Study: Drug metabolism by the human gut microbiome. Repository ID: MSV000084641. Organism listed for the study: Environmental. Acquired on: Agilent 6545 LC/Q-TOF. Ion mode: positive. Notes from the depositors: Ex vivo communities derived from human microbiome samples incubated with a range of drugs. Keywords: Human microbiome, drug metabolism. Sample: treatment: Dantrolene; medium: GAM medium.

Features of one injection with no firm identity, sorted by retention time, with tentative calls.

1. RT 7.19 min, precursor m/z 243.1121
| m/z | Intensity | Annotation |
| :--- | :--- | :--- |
| 103.054 | 500 | C8H7+ |
| 113.034 | 522 | C4H5N2O2+ |
| 113.108 | 851 |  |
| 115.054 | 402 | C9H7+ |
| 118.065 | 632 | C8H8N+ |
| 120.081 | 667 | C8H10N+ |
| 128.047 | 431 |  |
| 128.058 | 212 |  |
| 130.064 | 1000 | C9H8N+ |
| 141.068 | 296 | C11H9+ |
| 141.100 | 255 |  |
| 149.106 | 208 |  |
| 160.112 | 828 | C11H14N+ loss of C3HNO2 |
| 170.094 | 543 |  |
-> Likely formula C14H14N2O2 ([M+H]+, ion C14H15N2O2+). This scan alone may not settle the call.

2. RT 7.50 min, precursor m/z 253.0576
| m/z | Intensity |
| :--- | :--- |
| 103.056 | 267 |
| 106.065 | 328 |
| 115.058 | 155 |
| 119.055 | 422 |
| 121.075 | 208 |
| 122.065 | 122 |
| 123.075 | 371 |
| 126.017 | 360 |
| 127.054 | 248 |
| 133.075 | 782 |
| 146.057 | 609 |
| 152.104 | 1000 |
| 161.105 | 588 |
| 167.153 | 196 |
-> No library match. Ranked ion formulas (unconfirmed): C10H13N4S2+ (score 0.62, explains 66%). Top candidate: [M+H]+ of C10H12N4S2. Under C10H13N4S2+: fragment formulas: 161.105 C10H13N2+, 133.075 C8H9N2+, 121.075 C7H9N2+, 115.058 C6H11S+, 106.065 C7H8N+.

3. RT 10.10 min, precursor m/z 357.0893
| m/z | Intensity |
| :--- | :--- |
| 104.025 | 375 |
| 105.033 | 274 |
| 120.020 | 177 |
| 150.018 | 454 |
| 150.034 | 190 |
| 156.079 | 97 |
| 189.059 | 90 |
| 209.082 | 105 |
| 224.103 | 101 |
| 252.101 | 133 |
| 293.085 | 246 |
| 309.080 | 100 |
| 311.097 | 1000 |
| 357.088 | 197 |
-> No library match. Ranked ion formulas (unconfirmed): C18H17N2O4S+ (score 0.40, explains 100%).

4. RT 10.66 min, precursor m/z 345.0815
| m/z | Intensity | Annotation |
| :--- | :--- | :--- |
| 102.045 | 458 |  |
| 104.026 | 154 |  |
| 114.046 | 434 |  |
| 130.041 | 165 |  |
| 130.063 | 90 |  |
| 132.079 | 83 |  |
| 150.017 | 276 |  |
| 158.061 | 78 |  |
| 160.038 | 1000 | C9H6NO2+ |
| 169.050 | 359 | C9H5N4+ |
| 171.066 | 167 | C9H7N4+ |
| 183.066 | 94 | C10H7N4+ |
| 202.047 | 138 |  |
| 215.044 | 151 | C11H7N2O3+ |
-> Tentative composition C15H13N4O6+.
Ranked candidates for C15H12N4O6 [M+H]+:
O=C1CN(N=Cc2ccc(-c3ccc([N+](=O)[O-])cc3)o2)C(=O)N1CO 0.38
something else 0.62

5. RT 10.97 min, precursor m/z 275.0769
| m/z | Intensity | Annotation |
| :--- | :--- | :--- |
| 102.046 | 463 |  |
| 104.025 | 174 |  |
| 114.046 | 1000 |  |
| 115.053 | 922 | C9H7+ |
| 128.061 | 245 |  |
| 130.064 | 267 | C9H8N+ |
| 131.047 | 191 | C9H7O+ |
| 140.049 | 153 | C10H6N+ |
| 142.064 | 154 | C10H8N+ |
| 158.059 | 390 | C10H8NO+ |
| 169.051 | 395 |  |
| 170.058 | 315 | C11H8NO+ |
| 186.054 | 830 | C11H8NO2+ loss of CH3N3O2 |
| 216.053 | 137 |  |
-> Tentatively [(E)-[5-(4-nitrophenyl)furan-2-yl]methylideneamino]urea, NC(=O)NN=Cc1ccc(-c2ccc([N+](=O)[O-])cc2)o1 or a related isomer (C12H10N4O4, [M+H]+). Likely class: Benzene and substituted derivatives.
Ranked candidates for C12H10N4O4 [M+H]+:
[(E)-[5-(4-nitrophenyl)furan-2-yl]methylideneamino]urea, NC(=O)NN=Cc1ccc(-c2ccc([N+](=O)[O-])cc2)o1 0.31
something else 0.69

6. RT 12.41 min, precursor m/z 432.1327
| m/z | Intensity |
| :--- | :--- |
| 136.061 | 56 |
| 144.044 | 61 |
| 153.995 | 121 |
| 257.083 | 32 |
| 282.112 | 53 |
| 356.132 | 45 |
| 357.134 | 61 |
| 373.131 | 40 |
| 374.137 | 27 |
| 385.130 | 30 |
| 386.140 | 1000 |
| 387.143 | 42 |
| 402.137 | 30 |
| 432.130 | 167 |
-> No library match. Ranked ion formulas (unconfirmed): C18H26NO9S+ (score 0.20, explains 92%).

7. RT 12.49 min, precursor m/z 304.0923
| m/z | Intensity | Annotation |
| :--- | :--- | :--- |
| 102.046 | 580 |  |
| 104.025 | 258 |  |
| 114.046 | 1000 |  |
| 115.053 | 119 | C9H7+ |
| 116.059 | 118 |  |
| 120.021 | 108 |  |
| 121.039 | 363 | C6H5N2O+ |
| 130.040 | 247 | C7H4N3+ |
| 143.072 | 101 |  |
| 150.016 | 126 | C7H4NO3+ |
| 160.038 | 643 | C9H6NO2+ |
| 169.051 | 463 |  |
| 169.075 | 151 | C11H9N2+ |
| 198.079 | 93 |  |
-> Tentative composition C14H14N3O5+.

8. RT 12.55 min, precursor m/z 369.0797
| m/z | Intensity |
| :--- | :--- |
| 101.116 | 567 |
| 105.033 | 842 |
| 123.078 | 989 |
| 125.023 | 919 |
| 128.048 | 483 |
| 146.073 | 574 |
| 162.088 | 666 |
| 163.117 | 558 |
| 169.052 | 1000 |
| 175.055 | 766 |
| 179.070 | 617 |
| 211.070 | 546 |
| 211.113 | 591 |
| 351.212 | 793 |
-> Tentative composition C15H14N4NaO6+. This ion alone may not settle the call.

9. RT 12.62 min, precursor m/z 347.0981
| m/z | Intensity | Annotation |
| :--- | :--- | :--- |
| 102.045 | 336 |  |
| 104.025 | 137 |  |
| 114.045 | 372 |  |
| 120.019 | 212 |  |
| 121.039 | 260 | C6H5N2O+ |
| 130.040 | 310 | C7H4N3+ |
| 150.018 | 465 | C7H4NO3+ |
| 160.038 | 1000 | C9H6NO2+ |
| 169.052 | 456 |  |
| 169.073 | 161 |  |
| 197.046 | 107 |  |
| 198.078 | 326 |  |
| 215.045 | 155 | C11H7N2O3+ |
| 216.052 | 125 |  |
-> Likely formula C15H14N4O6 ([M+H]+, ion C15H15N4O6+).

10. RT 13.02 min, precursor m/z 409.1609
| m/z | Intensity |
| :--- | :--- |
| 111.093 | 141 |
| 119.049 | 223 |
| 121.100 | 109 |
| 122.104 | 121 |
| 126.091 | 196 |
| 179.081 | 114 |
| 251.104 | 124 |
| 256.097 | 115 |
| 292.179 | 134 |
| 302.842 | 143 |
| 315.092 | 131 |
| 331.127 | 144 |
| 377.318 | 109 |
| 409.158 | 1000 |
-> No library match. Ranked ion formulas (unconfirmed): C19H25N2O8+ (score 0.18, explains 62%). Small ions: 121.100 C9H13+.

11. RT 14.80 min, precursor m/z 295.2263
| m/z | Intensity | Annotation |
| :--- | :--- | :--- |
| 100.074 | 1000 |  |
| 103.055 | 200 |  |
| 105.068 | 894 | C8H9+ |
| 107.085 | 309 | C8H11+ |
| 109.064 | 248 | C7H9O+ |
| 109.100 | 164 | C8H13+ |
| 117.070 | 140 | C9H9+ |
| 119.051 | 131 |  |
| 119.084 | 269 | C9H11+ |
| 123.079 | 168 | C8H11O+ |
| 129.070 | 131 | C10H9+ |
| 131.085 | 203 | C10H11+ |
| 171.107 | 138 |  |
| 184.082 | 214 |  |
-> Tentative composition C18H31O3+.

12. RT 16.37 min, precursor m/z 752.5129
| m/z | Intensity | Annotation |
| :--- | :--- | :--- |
| 119.084 | 139 | C9H11+ |
| 121.065 | 206 | C8H9O+ |
| 131.068 | 270 | C6H11O3+ |
| 133.086 | 1000 | C6H13O3+ |
| 145.064 | 126 | C10H9O+ |
| 165.092 | 213 |  |
| 167.104 | 102 |  |
| 175.111 | 109 | C12H15O+ |
| 191.106 | 109 | C12H15O2+ |
| 233.188 | 177 | C16H25O+ |
| 247.202 | 94 | C17H27O+ |
| 277.215 | 479 | C18H29O2+ |
| 305.143 | 94 |  |
| 357.188 | 86 | C18H29O7+ |
-> Tentative composition C38H74NO13+. The call may need more than this one scan.
Ranked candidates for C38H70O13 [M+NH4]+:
CC(C)(C)CC(C)(C)c1ccc(OCCOCCOCCOCCOCCOCCOCCOCCOCCOCCOCCOCCO)cc1 0.17
CCCCCCCCc1ccc(OCCOCCOCCOCCOCCOCCOCCOCCOCCOCCOCCOCCO)cc1 0.06
something else 0.77

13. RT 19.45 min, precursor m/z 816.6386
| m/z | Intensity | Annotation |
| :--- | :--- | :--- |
| 111.116 | 46 | C8H15+ |
| 113.058 | 41 | C6H9O2+ |
| 113.131 | 129 | C8H17+ |
| 117.091 | 177 | C6H13O2+ |
| 125.132 | 33 |  |
| 131.069 | 97 | C6H11O3+ |
| 133.085 | 1000 | C6H13O3+ |
| 175.093 | 51 |  |
| 177.111 | 232 | C8H17O4+ |
| 221.137 | 49 | C10H21O5+ |
| 297.320 | 28 |  |
| 352.098 | 26 |  |
| 459.310 | 23 |  |
| 465.118 | 26 |  |
-> Tentatively CCCCCCCCCCCCCCCCCCOCCOCCOCCOCCOCCOCCOCCOCCOCCOCCOCCOCCO or a related isomer (C42H86O13, [M+NH4]+). Likely class: Organooxygen compounds.
Ranked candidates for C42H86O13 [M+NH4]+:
CCCCCCCCCCCCCCCCCCOCCOCCOCCOCCOCCOCCOCCOCCOCCOCCOCCOCCO 0.30
something else 0.70

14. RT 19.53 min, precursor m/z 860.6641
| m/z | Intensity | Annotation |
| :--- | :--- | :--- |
| 111.116 | 228 | C8H15+ |
| 113.131 | 91 | C8H17+ |
| 117.068 | 56 |  |
| 117.090 | 241 | C6H13O2+ |
| 128.148 | 47 |  |
| 131.065 | 73 |  |
| 133.086 | 1000 | C6H13O3+ |
| 161.116 | 73 | C8H17O3+ |
| 168.063 | 46 |  |
| 169.193 | 127 | C12H25+ |
| 177.112 | 286 | C8H17O4+ |
| 197.227 | 95 | C14H29+ |
| 297.316 | 75 | C20H41O+ |
| 341.341 | 54 | C22H45O2+ |
-> Tentatively CCCCCCCCCCCCCCCCCCOCCOCCOCCOCCOCCOCCOCCOCCOCCOCCOCCOCCOCCO or a related isomer (C44H90O14, [M+NH4]+).
Ranked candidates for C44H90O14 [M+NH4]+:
CCCCCCCCCCCCCCCCCCOCCOCCOCCOCCOCCOCCOCCOCCOCCOCCOCCOCCOCCO 0.68
something else 0.32

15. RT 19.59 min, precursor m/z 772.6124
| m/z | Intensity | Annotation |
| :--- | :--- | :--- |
| 111.117 | 104 | C8H15+ |
| 113.131 | 55 | C8H17+ |
| 117.089 | 198 | C6H13O2+ |
| 120.966 | 26 |  |
| 127.146 | 26 |  |
| 133.085 | 1000 | C6H13O3+ |
| 141.162 | 35 |  |
| 177.111 | 264 | C8H17O4+ |
| 183.214 | 25 |  |
| 184.073 | 80 | C12H10NO+ |
| 239.149 | 41 | C10H23O6+ |
| 253.286 | 34 |  |
| 256.176 | 26 |  |
| 297.316 | 26 |  |
-> Tentatively CCCCCCCCCCCCCCCCCCOCCOCCOCCOCCOCCOCCOCCOCCOCCOCCOCCO or a related isomer (C40H82O12, [M+NH4]+). Likely class: Organooxygen compounds.
Ranked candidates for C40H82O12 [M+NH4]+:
CCCCCCCCCCCCCCCCCCOCCOCCOCCOCCOCCOCCOCCOCCOCCOCCOCCO 0.57
something else 0.43
